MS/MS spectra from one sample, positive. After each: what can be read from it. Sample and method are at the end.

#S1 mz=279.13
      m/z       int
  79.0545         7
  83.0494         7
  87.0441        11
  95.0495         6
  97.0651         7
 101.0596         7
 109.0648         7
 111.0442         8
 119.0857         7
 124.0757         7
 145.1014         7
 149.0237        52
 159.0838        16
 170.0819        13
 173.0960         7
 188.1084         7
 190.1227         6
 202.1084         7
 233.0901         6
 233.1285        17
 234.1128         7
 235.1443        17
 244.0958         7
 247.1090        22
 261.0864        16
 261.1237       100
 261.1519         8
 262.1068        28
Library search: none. No confident formula. By mass alone: 124.0757 C7H10NO+, 119.0857 C9H11+, 111.0442 C6H7O2+, 109.0648 C7H9O+, 101.0596 C5H9O2+, 97.0651 C6H9O+, 95.0495 C6H7O+, 87.0441 C4H7O2+, 83.0494 C5H7O+, 79.0545 C6H7+. Elutes at 2.3 min.

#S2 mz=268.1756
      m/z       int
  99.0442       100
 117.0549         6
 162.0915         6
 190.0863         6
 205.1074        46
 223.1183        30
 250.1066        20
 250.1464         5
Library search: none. No confident formula. Elutes at 2.3 min.

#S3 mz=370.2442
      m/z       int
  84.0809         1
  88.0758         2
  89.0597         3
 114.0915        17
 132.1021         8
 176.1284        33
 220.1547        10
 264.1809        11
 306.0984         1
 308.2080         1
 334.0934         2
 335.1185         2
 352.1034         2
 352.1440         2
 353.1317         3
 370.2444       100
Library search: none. No confident formula. By mass alone: 132.1021 C6H14NO2+, 114.0915 C6H12NO+, 89.0597 C4H9O2+, 88.0758 C4H10NO+. Elutes at 2.4 min.

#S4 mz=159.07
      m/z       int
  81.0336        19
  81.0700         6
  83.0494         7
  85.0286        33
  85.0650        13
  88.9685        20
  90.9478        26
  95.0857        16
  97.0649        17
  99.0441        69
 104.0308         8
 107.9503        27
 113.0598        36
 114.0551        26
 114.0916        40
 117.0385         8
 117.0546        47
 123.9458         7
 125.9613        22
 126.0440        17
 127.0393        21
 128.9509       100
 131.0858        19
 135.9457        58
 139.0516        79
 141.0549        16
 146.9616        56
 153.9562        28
Likely inorganic or metal-containing ion. This scan alone may not settle the call. Elutes at 2.4 min.

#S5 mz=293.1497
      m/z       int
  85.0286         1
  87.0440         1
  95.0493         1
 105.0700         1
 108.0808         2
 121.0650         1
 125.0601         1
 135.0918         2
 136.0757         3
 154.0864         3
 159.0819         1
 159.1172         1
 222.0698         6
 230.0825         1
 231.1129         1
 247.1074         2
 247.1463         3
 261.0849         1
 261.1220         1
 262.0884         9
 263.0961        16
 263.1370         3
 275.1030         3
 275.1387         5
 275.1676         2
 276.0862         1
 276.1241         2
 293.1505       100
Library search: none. No confident formula. By mass alone: 154.0864 C8H12NO2+, 136.0757 C8H10NO+, 135.0918 C8H11N2+, 125.0601 C7H9O2+, 108.0808 C7H10N+, 95.0493 C6H7O+, 87.0440 C4H7O2+. Elutes at 2.4 min.

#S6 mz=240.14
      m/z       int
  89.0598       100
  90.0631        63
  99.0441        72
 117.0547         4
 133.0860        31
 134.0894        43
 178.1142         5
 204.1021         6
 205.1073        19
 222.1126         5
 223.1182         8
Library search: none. No confident formula. Elutes at 2.4 min.

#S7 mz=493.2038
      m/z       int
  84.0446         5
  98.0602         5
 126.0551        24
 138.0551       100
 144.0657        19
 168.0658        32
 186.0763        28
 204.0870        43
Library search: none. No confident formula. By mass alone: 168.0658 C8H10NO3+, 144.0657 C6H10NO3+, 138.0551 C7H8NO2+, 126.0551 C6H8NO2+, 84.0446 C4H6NO+. Elutes at 2.4 min.

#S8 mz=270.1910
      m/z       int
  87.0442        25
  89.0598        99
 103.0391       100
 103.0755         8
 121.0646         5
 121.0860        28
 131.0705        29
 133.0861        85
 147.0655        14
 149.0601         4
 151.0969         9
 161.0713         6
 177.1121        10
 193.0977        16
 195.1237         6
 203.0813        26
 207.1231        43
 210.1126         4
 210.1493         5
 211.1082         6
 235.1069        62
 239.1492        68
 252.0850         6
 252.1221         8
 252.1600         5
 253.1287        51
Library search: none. No confident formula. By mass alone: 151.0969 C6H15O4+, 121.0860 C5H13O3+. Elutes at 2.4 min.

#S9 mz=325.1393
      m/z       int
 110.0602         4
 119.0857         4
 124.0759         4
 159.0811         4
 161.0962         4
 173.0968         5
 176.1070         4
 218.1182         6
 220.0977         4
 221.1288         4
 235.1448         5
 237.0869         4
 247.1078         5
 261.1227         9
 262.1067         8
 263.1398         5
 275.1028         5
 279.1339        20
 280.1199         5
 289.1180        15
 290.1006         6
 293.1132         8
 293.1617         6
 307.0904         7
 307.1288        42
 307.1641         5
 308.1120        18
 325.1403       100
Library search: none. No confident formula. By mass alone: 124.0759 C7H10NO+, 119.0857 C9H11+, 110.0602 C6H8NO+. Elutes at 2.4 min.

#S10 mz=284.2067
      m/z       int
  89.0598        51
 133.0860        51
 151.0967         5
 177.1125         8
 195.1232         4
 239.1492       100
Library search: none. No confident formula. Elutes at 2.4 min.

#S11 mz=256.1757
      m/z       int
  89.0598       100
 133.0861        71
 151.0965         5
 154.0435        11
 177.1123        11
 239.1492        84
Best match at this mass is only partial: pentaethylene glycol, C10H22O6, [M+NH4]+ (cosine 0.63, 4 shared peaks). No confident formula. Elutes at 2.5 min.

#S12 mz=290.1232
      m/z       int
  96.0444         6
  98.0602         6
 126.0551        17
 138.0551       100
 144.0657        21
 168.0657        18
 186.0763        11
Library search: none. No confident formula. By mass alone: 168.0657 C8H10NO3+, 144.0657 C6H10NO3+, 138.0551 C7H8NO2+, 126.0551 C6H8NO2+, 98.0602 C5H8NO+, 96.0444 C5H6NO+. Elutes at 2.5 min.

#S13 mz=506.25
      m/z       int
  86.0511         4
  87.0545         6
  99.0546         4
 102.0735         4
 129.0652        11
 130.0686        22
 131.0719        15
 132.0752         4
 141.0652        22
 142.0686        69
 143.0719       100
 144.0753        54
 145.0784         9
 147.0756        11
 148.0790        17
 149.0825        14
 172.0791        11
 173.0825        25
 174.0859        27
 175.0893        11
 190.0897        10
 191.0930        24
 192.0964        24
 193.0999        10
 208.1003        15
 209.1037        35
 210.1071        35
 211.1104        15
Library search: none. No confident formula. By mass alone: 173.0825 C9H9N4+, 149.0825 C7H9N4+. Elutes at 2.5 min.

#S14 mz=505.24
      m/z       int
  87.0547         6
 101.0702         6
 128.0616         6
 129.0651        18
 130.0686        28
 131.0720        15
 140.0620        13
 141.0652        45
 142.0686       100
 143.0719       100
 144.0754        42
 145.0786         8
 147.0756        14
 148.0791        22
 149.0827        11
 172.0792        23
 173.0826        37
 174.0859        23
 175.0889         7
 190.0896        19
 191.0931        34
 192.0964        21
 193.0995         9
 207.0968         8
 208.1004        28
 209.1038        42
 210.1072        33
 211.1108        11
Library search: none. No confident formula. By mass alone: 173.0826 C9H9N4+, 149.0827 C7H9N4+. Elutes at 2.5 min.

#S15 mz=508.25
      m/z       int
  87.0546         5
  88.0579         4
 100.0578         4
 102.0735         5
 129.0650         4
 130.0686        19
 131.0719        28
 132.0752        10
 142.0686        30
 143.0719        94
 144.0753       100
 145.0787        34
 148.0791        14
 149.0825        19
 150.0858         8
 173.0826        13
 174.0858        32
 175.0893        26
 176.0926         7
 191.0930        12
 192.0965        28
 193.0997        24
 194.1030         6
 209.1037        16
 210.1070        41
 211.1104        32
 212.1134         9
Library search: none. No confident formula. By mass alone: 173.0826 C9H9N4+, 149.0825 C7H9N4+. Elutes at 2.5 min.

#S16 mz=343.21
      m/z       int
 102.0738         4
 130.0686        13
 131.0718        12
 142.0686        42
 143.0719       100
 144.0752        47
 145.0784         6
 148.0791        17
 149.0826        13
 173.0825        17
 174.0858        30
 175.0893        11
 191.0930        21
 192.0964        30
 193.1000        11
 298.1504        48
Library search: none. No confident formula. By mass alone: 149.0826 C7H9N4+. Elutes at 2.5 min.

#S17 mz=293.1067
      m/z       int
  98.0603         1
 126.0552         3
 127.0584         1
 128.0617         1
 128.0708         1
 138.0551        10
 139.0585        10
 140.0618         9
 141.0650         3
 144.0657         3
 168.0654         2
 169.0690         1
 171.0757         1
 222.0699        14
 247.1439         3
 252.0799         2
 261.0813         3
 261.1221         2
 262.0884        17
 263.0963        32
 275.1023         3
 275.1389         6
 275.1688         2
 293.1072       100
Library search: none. No confident formula. By mass alone: 138.0551 C7H8NO2+, 126.0552 C6H8NO2+. Elutes at 2.6 min.

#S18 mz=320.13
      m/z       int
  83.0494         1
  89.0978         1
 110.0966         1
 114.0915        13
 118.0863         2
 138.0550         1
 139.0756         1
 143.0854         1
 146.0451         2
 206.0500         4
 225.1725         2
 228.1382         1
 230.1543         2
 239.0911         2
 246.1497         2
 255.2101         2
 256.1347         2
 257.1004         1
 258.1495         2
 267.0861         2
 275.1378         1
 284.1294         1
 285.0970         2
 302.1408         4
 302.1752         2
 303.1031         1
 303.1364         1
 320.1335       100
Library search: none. No confident formula. By mass alone: 143.0854 C11H11+, 138.0550 C7H8NO2+, 118.0863 C5H12NO2+, 114.0915 C6H12NO+, 110.0966 C7H12N+, 83.0494 C5H7O+. Elutes at 2.6 min.

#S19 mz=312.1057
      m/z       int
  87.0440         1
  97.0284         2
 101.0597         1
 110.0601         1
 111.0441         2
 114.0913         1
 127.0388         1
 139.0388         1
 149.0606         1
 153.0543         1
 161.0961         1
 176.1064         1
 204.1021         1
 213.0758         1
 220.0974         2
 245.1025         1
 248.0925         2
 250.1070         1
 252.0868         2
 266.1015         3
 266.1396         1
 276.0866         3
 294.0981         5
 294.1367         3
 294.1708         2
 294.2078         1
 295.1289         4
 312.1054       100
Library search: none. No confident formula. By mass alone: 139.0388 C7H7O3+, 127.0388 C6H7O3+, 114.0913 C6H12NO+, 111.0441 C6H7O2+, 110.0601 C6H8NO+, 101.0597 C5H9O2+, 97.0284 C5H5O2+, 87.0440 C4H7O2+. Elutes at 2.6 min.

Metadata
Source given for the study: environmental samples
Instrument: Q Exactive
Run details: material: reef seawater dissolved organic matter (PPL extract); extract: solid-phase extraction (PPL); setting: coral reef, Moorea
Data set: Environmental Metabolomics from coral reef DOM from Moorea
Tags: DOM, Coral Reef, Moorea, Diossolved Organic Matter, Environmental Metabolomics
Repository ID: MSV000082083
